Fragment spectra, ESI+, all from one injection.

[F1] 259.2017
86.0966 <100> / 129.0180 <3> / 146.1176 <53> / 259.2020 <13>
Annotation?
Ion C13H27N2O3+, likely [M+H]+ of C13H26N2O3; structure open. Class: Carboxylic acids and derivatives. (p = 0.83). Elutes at 2.6 min.
Candidates for C13H26N2O3 [M+H]+, with the chance of each: Leu-leu-ome, COC(=O)C(CC(C)C)NC(=O)C(N)CC(C)C (47%) | methyl 2-(3-isopentylureido)-3-methylpentanoate, CCC(C)C(NC(=O)NCCC(C)C)C(=O)OC (9%) | methyl 2-[[(2S)-2-aminohexanoyl]amino]-3-methylpentanoate, CCCCC(N)C(=O)NC(C(=O)OC)C(C)CC (4%) | other (40%)
Fragment ions: m/z 86.0966 C5H12N+ (C8H15NO3 lost) | m/z 146.1176 C7H16NO2+ (C6H11NO lost) | m/z 259.2020 precursor

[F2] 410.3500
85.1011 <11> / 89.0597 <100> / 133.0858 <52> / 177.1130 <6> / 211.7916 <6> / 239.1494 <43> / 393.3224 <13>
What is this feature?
[M+NH4]+ of C21H44O6; a weak lead is 2-[2-[2-[2-(2-undecoxyethoxy)ethoxy]ethoxy]ethoxy]ethanol, CCCCCCCCCCCOCCOCCOCCOCCOCCO or something close to it. Class: Organooxygen compounds. (p = 0.66). Elutes at 5.4 min.
Candidates for C21H44O6 [M+NH4]+, with the chance of each: 2-[2-[2-[2-(2-undecoxyethoxy)ethoxy]ethoxy]ethoxy]ethanol, CCCCCCCCCCCOCCOCCOCCOCCOCCO (66%) | CC(C)CCCCCCCCOCCOCCOCCOCCOCCO (5%) | other (29%)
Fragment ions: m/z 85.1011 C6H13+ | m/z 239.1494 C10H23O6+ (C11H25N lost) | m/z 393.3224 C21H45O6+ (NH3 lost)

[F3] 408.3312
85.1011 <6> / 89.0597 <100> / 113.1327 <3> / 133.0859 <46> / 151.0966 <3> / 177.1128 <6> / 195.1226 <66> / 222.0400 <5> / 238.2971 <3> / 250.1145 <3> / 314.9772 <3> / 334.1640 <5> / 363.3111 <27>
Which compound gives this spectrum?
[M+NH4]+ of C21H42O6; a weak lead is 2-[2-[2-(2-dodecoxyethoxy)ethoxy]ethoxy]ethyl formate, CCCCCCCCCCCCOCCOCCOCCOCCOC=O or something close to it. (p = 0.66). Elutes at 5.7 min.
Candidates for C21H42O6 [M+NH4]+, with the chance of each: 2-[2-[2-(2-dodecoxyethoxy)ethoxy]ethoxy]ethyl formate, CCCCCCCCCCCCOCCOCCOCCOCCOC=O (66%) | other (34%)
Fragment ions: m/z 85.1011 C6H13+ | m/z 195.1226 C8H19O5+ | m/z 363.3111 C20H43O5+ (CH3NO lost)

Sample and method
Source: Zea mays, Bacillus subtilis
Acquired on: Q-Exactive
Preparation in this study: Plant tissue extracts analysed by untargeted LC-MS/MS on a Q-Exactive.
Time: time point T2
Material: root
Dataset: Corn Time Laps II
Repository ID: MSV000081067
